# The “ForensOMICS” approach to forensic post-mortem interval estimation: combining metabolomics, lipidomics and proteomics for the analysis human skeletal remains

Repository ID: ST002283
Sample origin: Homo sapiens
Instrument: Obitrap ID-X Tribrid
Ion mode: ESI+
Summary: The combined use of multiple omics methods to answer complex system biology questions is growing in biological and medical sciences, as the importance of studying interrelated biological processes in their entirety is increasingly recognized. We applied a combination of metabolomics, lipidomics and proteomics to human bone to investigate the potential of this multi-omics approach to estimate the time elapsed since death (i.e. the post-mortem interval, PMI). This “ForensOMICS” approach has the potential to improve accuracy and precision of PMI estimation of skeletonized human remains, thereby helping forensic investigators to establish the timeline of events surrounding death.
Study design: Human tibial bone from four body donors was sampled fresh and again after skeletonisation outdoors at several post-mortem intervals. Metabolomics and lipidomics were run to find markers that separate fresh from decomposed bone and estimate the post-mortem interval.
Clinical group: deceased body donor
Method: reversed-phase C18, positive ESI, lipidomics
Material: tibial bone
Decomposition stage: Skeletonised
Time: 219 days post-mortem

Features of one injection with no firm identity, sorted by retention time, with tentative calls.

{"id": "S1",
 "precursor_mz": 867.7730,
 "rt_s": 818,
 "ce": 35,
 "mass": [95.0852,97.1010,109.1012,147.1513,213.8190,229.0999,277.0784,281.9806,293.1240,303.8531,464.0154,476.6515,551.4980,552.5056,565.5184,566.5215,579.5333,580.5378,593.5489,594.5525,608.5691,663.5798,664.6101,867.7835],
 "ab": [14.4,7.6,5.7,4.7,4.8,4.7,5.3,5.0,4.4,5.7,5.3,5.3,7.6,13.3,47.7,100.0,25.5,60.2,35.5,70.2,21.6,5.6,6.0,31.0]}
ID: Best ion formula, uncertain: C55H104NaO5+. Another ion of the same compound would help confirm this.

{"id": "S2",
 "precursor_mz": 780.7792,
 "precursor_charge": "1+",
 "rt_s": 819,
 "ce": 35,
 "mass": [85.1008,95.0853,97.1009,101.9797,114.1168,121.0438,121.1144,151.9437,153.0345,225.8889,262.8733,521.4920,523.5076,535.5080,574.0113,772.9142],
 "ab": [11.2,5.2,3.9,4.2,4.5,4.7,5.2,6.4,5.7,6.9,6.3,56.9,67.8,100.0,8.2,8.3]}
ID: Best ion formula, uncertain: C50H102NO4+. Some main peaks are unassigned, so the spectrum may be mixed.

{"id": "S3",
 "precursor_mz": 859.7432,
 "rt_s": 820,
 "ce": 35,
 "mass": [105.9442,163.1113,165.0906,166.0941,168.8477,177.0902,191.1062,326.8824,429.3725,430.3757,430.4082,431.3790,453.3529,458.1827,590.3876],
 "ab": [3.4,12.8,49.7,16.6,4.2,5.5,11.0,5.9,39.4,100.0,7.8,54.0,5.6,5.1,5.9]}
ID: The ion at 430.3757 would be the monomer if this is a proton-bound dimer. Fragments with one fitting formula: 165.0906 C10H13O2+, 163.1113 C11H15O+.

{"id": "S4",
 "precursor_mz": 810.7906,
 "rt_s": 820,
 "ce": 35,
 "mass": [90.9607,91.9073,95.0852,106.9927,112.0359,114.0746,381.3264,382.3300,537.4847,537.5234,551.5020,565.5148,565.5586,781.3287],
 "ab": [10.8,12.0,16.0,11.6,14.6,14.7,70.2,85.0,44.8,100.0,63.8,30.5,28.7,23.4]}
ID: Best ion formula, uncertain: C51H104NO5+. The spectrum may be mixed.

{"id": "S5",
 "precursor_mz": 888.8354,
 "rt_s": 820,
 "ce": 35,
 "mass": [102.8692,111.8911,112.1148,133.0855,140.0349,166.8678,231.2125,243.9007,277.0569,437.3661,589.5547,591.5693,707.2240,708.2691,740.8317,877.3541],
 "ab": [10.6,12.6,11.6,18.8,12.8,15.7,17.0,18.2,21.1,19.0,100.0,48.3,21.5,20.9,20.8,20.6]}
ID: Best ion formula, uncertain: C57H110NO5+.

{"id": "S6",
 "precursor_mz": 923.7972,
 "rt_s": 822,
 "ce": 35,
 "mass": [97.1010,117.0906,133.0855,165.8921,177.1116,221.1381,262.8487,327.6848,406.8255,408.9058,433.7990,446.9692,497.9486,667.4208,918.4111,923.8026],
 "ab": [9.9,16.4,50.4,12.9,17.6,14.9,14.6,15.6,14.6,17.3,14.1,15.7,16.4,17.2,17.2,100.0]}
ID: Fragments with one fitting formula: 117.0906 C6H13O2+, 97.1010 C7H13+.

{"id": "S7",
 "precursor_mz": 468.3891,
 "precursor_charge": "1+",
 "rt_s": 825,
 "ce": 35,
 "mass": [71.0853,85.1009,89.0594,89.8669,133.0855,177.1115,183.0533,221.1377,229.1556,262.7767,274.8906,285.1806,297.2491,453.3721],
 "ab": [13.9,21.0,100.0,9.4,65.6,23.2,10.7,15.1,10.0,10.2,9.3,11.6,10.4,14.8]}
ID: C24H54NO7+; most likely C24H50O7 as [M+NH4]+. No structure assigned. (p = 0.72).
Ranked candidates for C24H50O7 [M+NH4]+: 0.30 Hexaethylene glycol monododecyl ether, CCCCCCCCCCCCOCCOCCOCCOCCOCCOCCO | 0.70 other
Peak formulas, by exact mass: 85.1009 = C6H13+ | 71.0853 = C5H11+

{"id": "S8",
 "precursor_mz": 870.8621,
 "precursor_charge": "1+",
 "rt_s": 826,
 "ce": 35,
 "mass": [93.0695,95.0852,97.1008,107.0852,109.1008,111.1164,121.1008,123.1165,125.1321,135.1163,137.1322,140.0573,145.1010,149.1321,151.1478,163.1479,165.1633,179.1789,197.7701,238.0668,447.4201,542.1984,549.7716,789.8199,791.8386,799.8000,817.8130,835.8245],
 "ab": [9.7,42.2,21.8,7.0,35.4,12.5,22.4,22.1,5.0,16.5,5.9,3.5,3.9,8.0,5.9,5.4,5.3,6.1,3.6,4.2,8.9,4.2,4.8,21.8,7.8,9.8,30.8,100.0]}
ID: C58H112NO3+; most likely C58H108O3 as [M+NH4]+. No structure assigned. (p = 0.85).
Peak formulas, by exact mass: 835.8245 = C58H107O2+ loss of H2O + NH3 | 817.8130 = C58H105O+ loss of 2 H2O + NH3 | 789.8199 = C57H105+ loss of CH7NO3 | 179.1789 = C13H23+ | 165.1633 = C12H21+ | 163.1479 = C12H19+ | 151.1478 = C11H19+ | 149.1321 = C11H17+ | 137.1322 = C10H17+ | 135.1163 = C10H15+ | 125.1321 = C9H17+ | 123.1165 = C9H15+ | 121.1008 = C9H13+ | 111.1164 = C8H15+ | 109.1008 = C8H13+ | 107.0852 = C8H11+ | 97.1008 = C7H13+ | 95.0852 = C7H11+ | 93.0695 = C7H9+

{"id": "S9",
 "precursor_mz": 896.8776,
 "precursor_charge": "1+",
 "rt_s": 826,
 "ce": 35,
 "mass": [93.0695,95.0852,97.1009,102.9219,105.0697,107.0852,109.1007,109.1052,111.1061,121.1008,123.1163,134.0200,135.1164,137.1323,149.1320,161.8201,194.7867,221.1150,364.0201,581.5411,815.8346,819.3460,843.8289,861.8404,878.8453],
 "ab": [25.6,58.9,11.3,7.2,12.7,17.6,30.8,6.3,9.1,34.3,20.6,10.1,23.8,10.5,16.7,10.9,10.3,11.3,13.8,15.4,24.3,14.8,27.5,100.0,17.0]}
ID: Best ion formula, uncertain: C60H114NO3+. (p = 0.66).
Peak formulas, by exact mass: 878.8453 = C60H110O3+• | 861.8404 = C60H109O2+ loss of H2O + NH3 | 843.8289 = C60H107O+ loss of 2 H2O + NH3 | 815.8346 = C59H107+ loss of CH7NO3 | 149.1320 = C11H17+ | 137.1323 = C10H17+ | 135.1164 = C10H15+ | 123.1163 = C9H15+ | 121.1008 = C9H13+ | 109.1007 = C8H13+ | 107.0852 = C8H11+ | 105.0697 = C8H9+ | 97.1009 = C7H13+ | 95.0852 = C7H11+ | 93.0695 = C7H9+

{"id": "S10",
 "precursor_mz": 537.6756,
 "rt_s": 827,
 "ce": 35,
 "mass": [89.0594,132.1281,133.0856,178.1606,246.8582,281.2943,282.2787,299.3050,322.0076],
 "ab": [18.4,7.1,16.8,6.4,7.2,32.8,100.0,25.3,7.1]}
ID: Fragments with one fitting formula: 89.0594 C4H9O2+. Possible markers: 89.0594 (polyethylene glycol unit). The spectrum may be mixed.

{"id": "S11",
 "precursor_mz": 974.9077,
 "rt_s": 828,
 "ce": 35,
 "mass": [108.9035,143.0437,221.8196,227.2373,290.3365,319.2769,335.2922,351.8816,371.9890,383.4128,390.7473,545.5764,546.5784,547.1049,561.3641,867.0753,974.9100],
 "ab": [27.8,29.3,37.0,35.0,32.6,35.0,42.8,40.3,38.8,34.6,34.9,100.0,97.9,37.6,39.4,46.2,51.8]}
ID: Composition C62H120NO6+; not identified further. This scan alone may not settle the call.

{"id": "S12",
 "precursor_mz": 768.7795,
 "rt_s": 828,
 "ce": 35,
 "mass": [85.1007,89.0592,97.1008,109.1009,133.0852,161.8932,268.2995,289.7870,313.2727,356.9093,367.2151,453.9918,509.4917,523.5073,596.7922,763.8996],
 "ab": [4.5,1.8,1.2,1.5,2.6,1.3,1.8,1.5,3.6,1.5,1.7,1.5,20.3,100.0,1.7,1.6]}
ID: Best ion formula, uncertain: C49H102NO4+. Some main peaks are unassigned, so the spectrum may be mixed.

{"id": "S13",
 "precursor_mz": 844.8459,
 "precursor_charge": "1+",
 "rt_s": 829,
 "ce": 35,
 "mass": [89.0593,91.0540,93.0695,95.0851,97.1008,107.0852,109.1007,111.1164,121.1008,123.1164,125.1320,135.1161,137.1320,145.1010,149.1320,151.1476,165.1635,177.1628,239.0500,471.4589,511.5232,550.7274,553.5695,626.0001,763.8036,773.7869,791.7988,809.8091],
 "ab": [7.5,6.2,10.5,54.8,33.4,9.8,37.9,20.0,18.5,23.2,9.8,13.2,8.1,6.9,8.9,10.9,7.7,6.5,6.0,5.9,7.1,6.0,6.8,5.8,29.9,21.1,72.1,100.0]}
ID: C56H110NO3+; most likely C56H106O3 as [M+NH4]+. No structure assigned. (p = 0.72).
Ranked candidates for C56H106O3 [M+NH4]+: 0.15 C=C1C(=O)OC(C)(CCCCCCCCCCCCCCCCCCCCCCCCCCCCCCCCCCCCCCC=CCCCCCCCCCC)C1O (in silico) | 0.85 other
Peak formulas, by exact mass: 809.8091 = C56H105O2+ loss of H2O + NH3 | 791.7988 = C56H103O+ loss of 2 H2O + NH3 | 773.7869 = C56H101+ loss of H9NO3 | 763.8036 = C55H103+ loss of CH7NO3 | 177.1628 = C13H21+ | 165.1635 = C12H21+ | 151.1476 = C11H19+ | 149.1320 = C11H17+ | 145.1010 = C11H13+ | 137.1320 = C10H17+ | 135.1161 = C10H15+ | 125.1320 = C9H17+ | 123.1164 = C9H15+ | 121.1008 = C9H13+ | 111.1164 = C8H15+ | 109.1007 = C8H13+ | 107.0852 = C8H11+ | 97.1008 = C7H13+ | 95.0851 = C7H11+ | 93.0695 = C7H9+ | 91.0540 = C7H7+

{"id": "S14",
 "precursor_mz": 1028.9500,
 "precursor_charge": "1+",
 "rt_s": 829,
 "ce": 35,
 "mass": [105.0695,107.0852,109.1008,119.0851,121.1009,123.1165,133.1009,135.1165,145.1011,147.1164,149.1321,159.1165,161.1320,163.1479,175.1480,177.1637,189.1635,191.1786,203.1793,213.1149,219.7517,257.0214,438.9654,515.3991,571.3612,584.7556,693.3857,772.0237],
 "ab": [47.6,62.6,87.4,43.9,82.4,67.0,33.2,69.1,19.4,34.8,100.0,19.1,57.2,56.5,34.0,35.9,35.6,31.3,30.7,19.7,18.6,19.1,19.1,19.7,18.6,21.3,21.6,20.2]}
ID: Fragments with one fitting formula: 163.1479 C12H19+, 161.1320 C12H17+, 159.1165 C12H15+, 149.1321 C11H17+, 147.1164 C11H15+, 145.1011 C11H13+, 135.1165 C10H15+, 123.1165 C9H15+, 121.1009 C9H13+, 119.0851 C9H11+, 109.1008 C8H13+, 107.0852 C8H11+, 105.0695 C8H9+.

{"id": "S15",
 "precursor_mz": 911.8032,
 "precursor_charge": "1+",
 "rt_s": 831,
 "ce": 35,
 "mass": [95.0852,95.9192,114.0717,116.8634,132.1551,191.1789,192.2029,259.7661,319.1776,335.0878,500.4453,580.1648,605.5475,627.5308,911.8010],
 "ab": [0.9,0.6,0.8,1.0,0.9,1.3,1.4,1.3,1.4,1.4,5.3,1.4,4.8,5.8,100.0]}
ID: Composition C57H108NaO6+; not identified further. Another ion of the same compound would help confirm this.

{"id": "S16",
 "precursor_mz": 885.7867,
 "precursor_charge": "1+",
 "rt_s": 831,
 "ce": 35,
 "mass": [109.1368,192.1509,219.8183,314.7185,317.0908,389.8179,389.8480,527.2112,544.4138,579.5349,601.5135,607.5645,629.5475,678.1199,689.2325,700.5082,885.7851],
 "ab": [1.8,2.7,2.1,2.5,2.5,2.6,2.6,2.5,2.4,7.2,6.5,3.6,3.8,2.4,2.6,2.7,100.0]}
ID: Composition C55H106NaO6+; not identified further. This scan alone may not settle the call.

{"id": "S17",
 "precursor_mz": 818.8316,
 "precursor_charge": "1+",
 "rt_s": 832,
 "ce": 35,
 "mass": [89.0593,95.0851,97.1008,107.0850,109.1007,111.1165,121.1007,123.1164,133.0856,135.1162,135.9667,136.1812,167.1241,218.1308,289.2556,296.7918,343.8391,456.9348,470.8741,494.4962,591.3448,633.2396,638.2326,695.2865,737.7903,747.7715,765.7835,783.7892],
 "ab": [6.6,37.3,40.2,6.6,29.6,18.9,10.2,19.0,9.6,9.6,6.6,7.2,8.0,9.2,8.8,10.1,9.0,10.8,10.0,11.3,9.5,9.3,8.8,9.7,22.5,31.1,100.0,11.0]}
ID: C54H108NO3+; most likely C54H104O3 as [M+NH4]+. No structure assigned. (p = 0.82).
Peak formulas, by exact mass: 765.7835 = C54H101O+ loss of 2 H2O + NH3 | 747.7715 = C54H99+ loss of H9NO3 | 135.1162 = C10H15+ | 123.1164 = C9H15+ | 121.1007 = C9H13+ | 111.1165 = C8H15+ | 109.1007 = C8H13+ | 107.0850 = C8H11+ | 97.1008 = C7H13+ | 95.0851 = C7H11+

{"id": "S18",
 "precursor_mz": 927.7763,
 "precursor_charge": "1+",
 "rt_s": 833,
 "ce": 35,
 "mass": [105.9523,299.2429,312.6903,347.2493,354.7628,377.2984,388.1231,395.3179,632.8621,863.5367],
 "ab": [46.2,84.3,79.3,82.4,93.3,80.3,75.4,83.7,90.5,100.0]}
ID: Best ion formula, uncertain: C57H108KO6+. Another ion of the same compound would help confirm this. Some main peaks are unassigned, so the spectrum may be mixed.

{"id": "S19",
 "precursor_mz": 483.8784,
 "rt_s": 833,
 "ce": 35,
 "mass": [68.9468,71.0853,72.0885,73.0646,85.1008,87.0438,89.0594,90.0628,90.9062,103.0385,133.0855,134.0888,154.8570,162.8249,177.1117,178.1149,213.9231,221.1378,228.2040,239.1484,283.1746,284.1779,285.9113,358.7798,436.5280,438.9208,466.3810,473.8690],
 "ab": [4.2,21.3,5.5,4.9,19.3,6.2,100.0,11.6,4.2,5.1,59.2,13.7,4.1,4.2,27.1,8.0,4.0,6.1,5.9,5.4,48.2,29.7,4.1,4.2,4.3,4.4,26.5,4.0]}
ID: Fragments with one fitting formula: 103.0385 C4H7O3+, 89.0594 C4H9O2+, 87.0438 C4H7O2+, 85.1008 C6H13+, 71.0853 C5H11+. Possible markers: 89.0594 (polyethylene glycol unit). The spectrum may be mixed.
